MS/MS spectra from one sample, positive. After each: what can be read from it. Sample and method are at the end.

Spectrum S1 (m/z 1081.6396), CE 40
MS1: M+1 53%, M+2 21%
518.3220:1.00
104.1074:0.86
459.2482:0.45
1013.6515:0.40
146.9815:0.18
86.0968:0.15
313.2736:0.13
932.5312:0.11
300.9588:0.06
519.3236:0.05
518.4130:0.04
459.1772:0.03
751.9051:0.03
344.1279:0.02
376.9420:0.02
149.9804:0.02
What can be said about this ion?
By mass alone: 104.1074 C5H14NO+, 86.0968 C5H12N+. Observed at 9.6 min.

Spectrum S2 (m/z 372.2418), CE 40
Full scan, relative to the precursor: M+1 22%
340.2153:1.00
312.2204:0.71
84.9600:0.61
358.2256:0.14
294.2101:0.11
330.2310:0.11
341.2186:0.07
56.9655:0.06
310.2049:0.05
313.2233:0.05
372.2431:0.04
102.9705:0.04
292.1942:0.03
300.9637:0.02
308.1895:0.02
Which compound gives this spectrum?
Losses from the precursor: CH4O to 340.2153, C2H2O to 330.2310, C2H4O2 to 312.2204. Observed at 9.6 min.

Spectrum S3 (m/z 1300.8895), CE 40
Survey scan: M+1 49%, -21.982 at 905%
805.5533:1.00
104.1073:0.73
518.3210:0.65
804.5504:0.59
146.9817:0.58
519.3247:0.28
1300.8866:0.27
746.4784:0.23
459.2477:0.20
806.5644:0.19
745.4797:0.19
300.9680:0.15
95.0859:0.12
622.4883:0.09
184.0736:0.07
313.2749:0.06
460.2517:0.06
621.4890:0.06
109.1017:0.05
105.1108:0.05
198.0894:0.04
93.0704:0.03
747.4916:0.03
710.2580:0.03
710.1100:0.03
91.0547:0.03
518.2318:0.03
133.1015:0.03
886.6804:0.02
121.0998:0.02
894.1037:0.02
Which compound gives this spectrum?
By mass alone: 109.1017 C8H13+, 104.1073 C5H14NO+, 95.0859 C7H11+. Observed at 9.6 min.

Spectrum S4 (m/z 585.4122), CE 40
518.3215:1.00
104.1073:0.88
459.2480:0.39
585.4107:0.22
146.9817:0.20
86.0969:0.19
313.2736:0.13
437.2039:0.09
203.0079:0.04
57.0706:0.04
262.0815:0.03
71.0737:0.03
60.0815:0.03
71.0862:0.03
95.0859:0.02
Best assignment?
By mass alone: 104.1073 C5H14NO+, 86.0969 C5H12N+. Observed at 9.6 min.

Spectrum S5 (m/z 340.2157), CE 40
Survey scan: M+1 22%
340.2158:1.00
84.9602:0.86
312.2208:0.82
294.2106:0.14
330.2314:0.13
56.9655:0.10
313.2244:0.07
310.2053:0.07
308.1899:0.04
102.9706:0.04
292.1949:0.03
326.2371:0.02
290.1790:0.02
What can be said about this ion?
Losses from the precursor: CO to 312.2208, CH2O2 to 294.2106. Observed at 9.6 min.

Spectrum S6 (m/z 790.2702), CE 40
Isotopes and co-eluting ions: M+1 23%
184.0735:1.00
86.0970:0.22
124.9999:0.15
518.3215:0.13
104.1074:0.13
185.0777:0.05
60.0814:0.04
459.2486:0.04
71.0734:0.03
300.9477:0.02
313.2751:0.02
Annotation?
By mass alone: 104.1074 C5H14NO+, 86.0970 C5H12N+. Observed at 9.6 min.

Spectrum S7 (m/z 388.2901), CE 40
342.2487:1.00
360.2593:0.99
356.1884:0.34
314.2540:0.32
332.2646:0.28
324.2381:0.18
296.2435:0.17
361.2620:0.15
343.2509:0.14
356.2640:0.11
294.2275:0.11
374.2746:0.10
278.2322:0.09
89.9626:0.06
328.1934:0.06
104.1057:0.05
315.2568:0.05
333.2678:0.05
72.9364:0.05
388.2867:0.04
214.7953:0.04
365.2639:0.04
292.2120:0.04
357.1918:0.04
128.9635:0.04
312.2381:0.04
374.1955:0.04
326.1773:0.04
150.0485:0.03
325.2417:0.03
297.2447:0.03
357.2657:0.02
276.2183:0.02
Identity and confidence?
Losses from the precursor: C2H4 to 360.2593, CH4O to 356.2640, C2H6O to 342.2487. Observed at 9.6 min.

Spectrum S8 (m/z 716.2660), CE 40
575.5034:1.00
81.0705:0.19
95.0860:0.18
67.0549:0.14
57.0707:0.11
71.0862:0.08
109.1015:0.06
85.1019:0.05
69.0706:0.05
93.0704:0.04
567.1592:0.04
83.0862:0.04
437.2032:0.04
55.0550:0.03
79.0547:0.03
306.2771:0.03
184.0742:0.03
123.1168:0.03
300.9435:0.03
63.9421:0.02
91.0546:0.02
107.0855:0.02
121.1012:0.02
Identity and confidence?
By mass alone: 109.1015 C8H13+, 95.0860 C7H11+, 85.1019 C6H13+, 81.0705 C6H9+, 71.0862 C5H11+, 67.0549 C5H7+, 57.0707 C4H9+. The spectrum may be mixed. Observed at 9.6 min.

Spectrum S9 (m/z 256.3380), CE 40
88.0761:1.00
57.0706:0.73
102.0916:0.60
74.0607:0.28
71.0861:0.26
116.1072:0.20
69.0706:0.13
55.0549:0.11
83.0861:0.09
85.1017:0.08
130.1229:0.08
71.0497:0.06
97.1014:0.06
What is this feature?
By mass alone: 55.0549 C4H7+. The spectrum may be mixed. Observed at 9.6 min.

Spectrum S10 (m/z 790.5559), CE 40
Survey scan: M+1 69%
184.0734:1.00 C5H15NO4P+
86.0969:0.24 C5H12N+
124.9999:0.15 C2H6O4P+
104.1073:0.13 C5H14NO+
198.9744:0.10
518.3227:0.10
459.2468:0.04
185.0770:0.04
60.0814:0.03
519.3240:0.03
146.9817:0.02
71.0736:0.02
437.2035:0.02
What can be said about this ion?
A weak lead: PC 34:2;O2, C42H80NO10P, [M+H]+. (p = 0.62). Observed at 9.6 min.

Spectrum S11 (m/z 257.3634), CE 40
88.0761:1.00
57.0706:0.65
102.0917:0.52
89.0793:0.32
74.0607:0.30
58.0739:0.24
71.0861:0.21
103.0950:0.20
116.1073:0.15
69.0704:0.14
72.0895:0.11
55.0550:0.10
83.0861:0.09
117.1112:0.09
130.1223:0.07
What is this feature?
By mass alone: 57.0706 C4H9+, 55.0550 C4H7+. The spectrum may be mixed. Observed at 9.6 min.

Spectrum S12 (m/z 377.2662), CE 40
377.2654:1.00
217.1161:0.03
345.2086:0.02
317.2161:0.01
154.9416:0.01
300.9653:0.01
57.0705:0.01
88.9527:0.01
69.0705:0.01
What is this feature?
By mass alone: 69.0705 C5H9+, 57.0705 C4H9+. Observed at 9.6 min.

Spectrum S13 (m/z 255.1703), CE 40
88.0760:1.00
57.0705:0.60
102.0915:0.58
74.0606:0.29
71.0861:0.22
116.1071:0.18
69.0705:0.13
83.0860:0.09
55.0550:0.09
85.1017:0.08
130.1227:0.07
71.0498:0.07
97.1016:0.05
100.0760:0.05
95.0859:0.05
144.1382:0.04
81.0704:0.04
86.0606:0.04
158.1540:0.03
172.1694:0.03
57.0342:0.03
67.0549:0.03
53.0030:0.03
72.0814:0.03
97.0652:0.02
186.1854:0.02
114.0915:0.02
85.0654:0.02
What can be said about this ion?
Ranked ion formulas (unconfirmed): C13H23N2O3+ 0.77. Assuming C13H23N2O3+: peaks explained: 144.1382 C8H18NO+, 130.1227 C7H16NO+, 116.1071 C6H14NO+, 102.0915 C5H12NO+, 100.0760 C5H10NO+, 97.1016 C7H13+, 95.0859 C7H11+, 88.0760 C4H10NO+, 85.1017 C6H13+, 83.0860 C6H11+, 81.0704 C6H9+, 74.0606 C3H8NO+, 71.0861 C5H11+, 71.0498 C4H7O+, 69.0705 C5H9+, 57.0705 C4H9+, 55.0550 C4H7+. Observed at 9.6 min.

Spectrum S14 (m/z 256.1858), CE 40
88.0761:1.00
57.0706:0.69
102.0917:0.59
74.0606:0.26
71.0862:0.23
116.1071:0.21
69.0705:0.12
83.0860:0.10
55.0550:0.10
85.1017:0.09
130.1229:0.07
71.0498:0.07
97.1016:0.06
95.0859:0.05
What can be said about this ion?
By mass alone: 97.1016 C7H13+, 95.0859 C7H11+, 85.1017 C6H13+, 83.0860 C6H11+, 71.0862 C5H11+, 69.0705 C5H9+, 57.0706 C4H9+, 55.0550 C4H7+. The spectrum may be mixed. Observed at 9.6 min.

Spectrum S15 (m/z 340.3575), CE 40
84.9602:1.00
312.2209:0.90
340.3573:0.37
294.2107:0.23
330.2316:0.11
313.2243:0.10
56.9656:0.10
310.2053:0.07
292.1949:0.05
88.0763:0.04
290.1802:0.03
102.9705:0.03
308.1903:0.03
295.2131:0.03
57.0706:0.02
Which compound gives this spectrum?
Best ion formula, uncertain: C22H46NO+. Some main peaks are unassigned, so the spectrum may be mixed. The spectrum may be mixed. Observed at 9.7 min.

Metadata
Species: Triticum aestivum
Acquired on: Thermo Q Exactive HF-X Orbitrap
Method: positive polarity, C18
Strain: Zhengmai 7698
Material: grain
Extract: 80% methanol
Sample: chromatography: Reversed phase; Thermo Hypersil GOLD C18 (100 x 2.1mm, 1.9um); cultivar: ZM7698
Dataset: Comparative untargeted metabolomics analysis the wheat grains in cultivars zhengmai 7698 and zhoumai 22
